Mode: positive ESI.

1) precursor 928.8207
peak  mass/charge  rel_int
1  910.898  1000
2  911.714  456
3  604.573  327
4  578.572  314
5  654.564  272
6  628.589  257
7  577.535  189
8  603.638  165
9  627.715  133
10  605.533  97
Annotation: Tentative composition C59H108NO6+. What was isolated is the M+2 isotope of that ion. Retention time: 27.8 min.

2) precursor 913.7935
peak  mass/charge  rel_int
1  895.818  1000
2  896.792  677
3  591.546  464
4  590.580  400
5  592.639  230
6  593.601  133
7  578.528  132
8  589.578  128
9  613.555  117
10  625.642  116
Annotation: Tentative composition C57H105N2O6+. Another ion of the same compound would help confirm this. Estimated probability 0.66. Retention time: 27.3 min.
Peak formulas, by exact mass: m/z 578.528 C40H68NO+ | m/z 590.580 C43H74+• | m/z 591.546 C37H71N2O3+ | m/z 592.639 C40H82NO+ | m/z 593.601 C43H77+ | m/z 613.555 C41H73O3+ | m/z 896.792 C57H104N2O5+•

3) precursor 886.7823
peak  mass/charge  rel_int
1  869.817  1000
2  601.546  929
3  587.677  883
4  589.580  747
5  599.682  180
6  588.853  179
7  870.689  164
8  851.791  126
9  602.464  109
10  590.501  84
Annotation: Tentative composition C56H104NO6+. Retention time: 27.3 min.

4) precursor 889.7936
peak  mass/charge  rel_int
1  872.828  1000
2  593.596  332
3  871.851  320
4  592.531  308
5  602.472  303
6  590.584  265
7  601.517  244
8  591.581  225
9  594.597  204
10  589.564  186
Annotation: Tentative composition C55H105N2O6+. Another ion of the same compound would help confirm this. Retention time: 27.5 min.

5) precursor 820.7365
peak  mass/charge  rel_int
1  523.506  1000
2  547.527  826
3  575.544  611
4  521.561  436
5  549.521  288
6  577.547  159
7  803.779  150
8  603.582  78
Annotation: Ion formula C51H98NO6+; adduct and structure open. A better scan would help confirm this. Retention time: 27.1 min.

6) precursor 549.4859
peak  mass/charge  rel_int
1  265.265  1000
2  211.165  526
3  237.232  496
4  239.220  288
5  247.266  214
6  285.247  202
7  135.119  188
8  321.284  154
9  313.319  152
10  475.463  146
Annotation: Tentative composition C35H65O4+. Retention time: 27.5 min.

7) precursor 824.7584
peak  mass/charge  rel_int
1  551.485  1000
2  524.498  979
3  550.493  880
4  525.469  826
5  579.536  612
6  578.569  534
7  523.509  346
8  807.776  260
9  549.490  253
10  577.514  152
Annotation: Tentative composition C51H100NO6+. What was isolated is the M+2 isotope of that ion. Retention time: 27.5 min.

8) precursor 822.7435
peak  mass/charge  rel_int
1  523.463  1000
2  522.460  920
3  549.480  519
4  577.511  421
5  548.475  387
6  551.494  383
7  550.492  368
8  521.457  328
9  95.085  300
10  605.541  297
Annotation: Ion formula C51H98NO6+; adduct and structure open. What was isolated is the M+2 isotope of that ion. Retention time: 27.0 min.

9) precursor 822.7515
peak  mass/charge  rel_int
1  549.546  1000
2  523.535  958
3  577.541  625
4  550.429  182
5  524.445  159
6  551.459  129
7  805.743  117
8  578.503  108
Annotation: Tentative composition C51H100NO6+. A better scan would help confirm this. Estimated probability 0.79. Retention time: 27.5 min.

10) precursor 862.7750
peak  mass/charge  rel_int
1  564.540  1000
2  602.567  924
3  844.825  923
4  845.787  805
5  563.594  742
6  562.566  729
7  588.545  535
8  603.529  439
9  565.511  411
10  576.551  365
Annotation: Tentative composition C54H102NO6+. What was isolated is the M+2 isotope of that ion. Retention time: 27.3 min.

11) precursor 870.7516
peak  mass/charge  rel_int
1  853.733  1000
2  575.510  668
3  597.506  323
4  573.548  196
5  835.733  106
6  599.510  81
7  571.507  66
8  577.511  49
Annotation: Ion formula C55H100NO6+; adduct and structure open. Retention time: 26.8 min.

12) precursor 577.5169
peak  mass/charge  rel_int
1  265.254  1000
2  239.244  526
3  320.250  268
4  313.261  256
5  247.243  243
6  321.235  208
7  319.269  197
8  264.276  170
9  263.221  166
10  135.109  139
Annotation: Tentative composition C37H69O4+. Retention time: 27.6 min.

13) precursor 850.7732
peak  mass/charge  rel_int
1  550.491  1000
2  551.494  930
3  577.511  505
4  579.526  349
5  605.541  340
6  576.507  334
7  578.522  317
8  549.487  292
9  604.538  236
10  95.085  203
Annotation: Tentative composition C53H102NO6+. What was isolated is the M+2 isotope of that ion. Retention time: 27.5 min.

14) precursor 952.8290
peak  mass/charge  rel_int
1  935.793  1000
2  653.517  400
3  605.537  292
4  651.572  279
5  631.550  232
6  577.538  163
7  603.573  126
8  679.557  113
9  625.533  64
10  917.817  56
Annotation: Ion formula C61H110NO6+; adduct and structure open. Retention time: 27.9 min.

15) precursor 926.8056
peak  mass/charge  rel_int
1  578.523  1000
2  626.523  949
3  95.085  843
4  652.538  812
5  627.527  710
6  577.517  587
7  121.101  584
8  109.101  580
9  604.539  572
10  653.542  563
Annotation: Ion formula C59H106NO6+; adduct and structure open. Likely class: Glycerolipids. What was isolated is the M+2 isotope of that ion. Estimated probability 0.95. Retention time: 27.4 min.

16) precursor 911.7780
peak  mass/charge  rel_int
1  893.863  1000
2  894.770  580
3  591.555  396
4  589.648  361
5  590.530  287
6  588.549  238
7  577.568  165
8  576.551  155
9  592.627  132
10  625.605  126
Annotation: Tentative composition C57H103N2O6+. Another ion of the same compound would help confirm this. Retention time: 26.8 min.

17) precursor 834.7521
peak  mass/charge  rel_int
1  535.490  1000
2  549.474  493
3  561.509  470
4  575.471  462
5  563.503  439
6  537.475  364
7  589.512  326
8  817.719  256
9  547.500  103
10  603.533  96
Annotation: Ion formula C52H100NO6+; adduct and structure open. A better scan would help confirm this. Retention time: 27.3 min.

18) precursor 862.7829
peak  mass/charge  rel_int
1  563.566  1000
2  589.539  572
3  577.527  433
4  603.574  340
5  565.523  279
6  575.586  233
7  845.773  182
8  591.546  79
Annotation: Tentative composition C54H104NO6+. Retention time: 27.8 min.

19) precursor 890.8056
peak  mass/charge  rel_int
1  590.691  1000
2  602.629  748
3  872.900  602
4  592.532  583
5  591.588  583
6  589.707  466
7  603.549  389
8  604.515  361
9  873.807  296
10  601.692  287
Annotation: Ion formula C56H106NO6+; adduct and structure open. What was isolated is the M+2 isotope of that ion. Retention time: 27.8 min.

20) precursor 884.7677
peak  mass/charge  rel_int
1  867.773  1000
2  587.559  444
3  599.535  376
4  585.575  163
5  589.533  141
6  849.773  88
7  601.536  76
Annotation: Tentative composition C56H102NO6+. A better scan would help confirm this. Retention time: 26.9 min.

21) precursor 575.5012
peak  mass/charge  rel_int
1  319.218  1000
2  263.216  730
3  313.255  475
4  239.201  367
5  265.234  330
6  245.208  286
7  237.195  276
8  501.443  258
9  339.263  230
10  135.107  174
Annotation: Tentative composition C37H67O4+. A better scan would help confirm this. Some main peaks are unassigned, so the spectrum may be mixed. Retention time: 27.6 min.

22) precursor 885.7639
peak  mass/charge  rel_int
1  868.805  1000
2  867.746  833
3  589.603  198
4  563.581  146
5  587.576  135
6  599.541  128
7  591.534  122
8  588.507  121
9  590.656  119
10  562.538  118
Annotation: Tentative composition C55H101N2O6+. Another ion of the same compound would help confirm this. Retention time: 26.6 min.

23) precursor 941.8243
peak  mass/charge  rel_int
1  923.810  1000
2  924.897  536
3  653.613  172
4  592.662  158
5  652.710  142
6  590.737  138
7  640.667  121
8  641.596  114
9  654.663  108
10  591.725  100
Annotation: Tentative composition C59H109N2O6+. Another ion of the same compound would help confirm this. Retention time: 27.6 min.

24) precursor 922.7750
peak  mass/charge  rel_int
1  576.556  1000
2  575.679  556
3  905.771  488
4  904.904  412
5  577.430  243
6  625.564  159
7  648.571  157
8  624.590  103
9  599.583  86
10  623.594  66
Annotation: Ion formula C59H102NO6+; adduct and structure open. What was isolated is the M+2 isotope of that ion. Retention time: 26.8 min.

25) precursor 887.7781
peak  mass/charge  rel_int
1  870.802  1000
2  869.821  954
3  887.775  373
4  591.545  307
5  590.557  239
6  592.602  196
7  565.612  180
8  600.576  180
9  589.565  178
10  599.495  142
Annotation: Tentative composition C55H103N2O6+. Another ion of the same compound would help confirm this. Retention time: 27.1 min.

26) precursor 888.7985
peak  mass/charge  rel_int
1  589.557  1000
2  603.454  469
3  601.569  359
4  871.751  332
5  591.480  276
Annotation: Tentative composition C56H106NO6+. Retention time: 27.7 min.

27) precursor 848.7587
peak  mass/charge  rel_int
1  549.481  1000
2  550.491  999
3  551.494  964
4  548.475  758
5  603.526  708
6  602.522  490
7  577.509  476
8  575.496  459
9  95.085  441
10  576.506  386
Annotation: Ion formula C53H100NO6+; adduct and structure open. What was isolated is the M+2 isotope of that ion. Retention time: 27.0 min.

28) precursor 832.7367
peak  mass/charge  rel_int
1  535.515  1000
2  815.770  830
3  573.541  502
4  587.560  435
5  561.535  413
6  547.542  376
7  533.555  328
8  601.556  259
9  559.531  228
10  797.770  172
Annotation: Tentative composition C52H98NO6+. Retention time: 26.8 min.

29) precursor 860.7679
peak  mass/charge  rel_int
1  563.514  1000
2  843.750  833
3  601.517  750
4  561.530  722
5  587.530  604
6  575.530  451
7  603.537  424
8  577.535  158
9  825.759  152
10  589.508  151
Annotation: Ion formula C54H102NO6+; adduct and structure open. Retention time: 27.4 min.

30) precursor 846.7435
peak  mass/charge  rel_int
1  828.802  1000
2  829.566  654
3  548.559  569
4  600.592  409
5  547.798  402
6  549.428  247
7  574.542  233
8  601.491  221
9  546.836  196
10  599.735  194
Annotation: Tentative composition C53H98NO6+. What was isolated is the M+2 isotope of that ion. Retention time: 26.6 min.

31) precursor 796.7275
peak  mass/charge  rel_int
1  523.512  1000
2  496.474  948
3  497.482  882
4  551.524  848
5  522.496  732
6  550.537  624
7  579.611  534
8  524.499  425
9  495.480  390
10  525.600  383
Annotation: Tentative composition C49H96NO6+. What was isolated is the M+2 isotope of that ion. Retention time: 27.0 min.

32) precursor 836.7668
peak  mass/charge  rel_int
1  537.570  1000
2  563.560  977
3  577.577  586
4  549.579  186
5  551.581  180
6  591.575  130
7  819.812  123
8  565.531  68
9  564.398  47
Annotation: Ion formula C52H102NO6+; adduct and structure open. A better scan would help confirm this. Retention time: 27.7 min.

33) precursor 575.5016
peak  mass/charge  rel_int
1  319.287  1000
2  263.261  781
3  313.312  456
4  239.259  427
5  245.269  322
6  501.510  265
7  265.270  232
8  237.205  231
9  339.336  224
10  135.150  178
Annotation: Ion formula C37H67O4+; adduct and structure open. A better scan would help confirm this. Retention time: 27.2 min.

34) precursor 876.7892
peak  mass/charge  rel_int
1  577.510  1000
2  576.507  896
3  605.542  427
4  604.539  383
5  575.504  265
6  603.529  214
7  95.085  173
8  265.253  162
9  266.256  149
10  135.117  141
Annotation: Ion formula C55H104NO6+; adduct and structure open. What was isolated is the M+2 isotope of that ion. Retention time: 27.5 min.

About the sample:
Source: Homo sapiens
Material: plasma
Method: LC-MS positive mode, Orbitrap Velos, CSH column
Extract: modified Folch chloroform/methanol
Data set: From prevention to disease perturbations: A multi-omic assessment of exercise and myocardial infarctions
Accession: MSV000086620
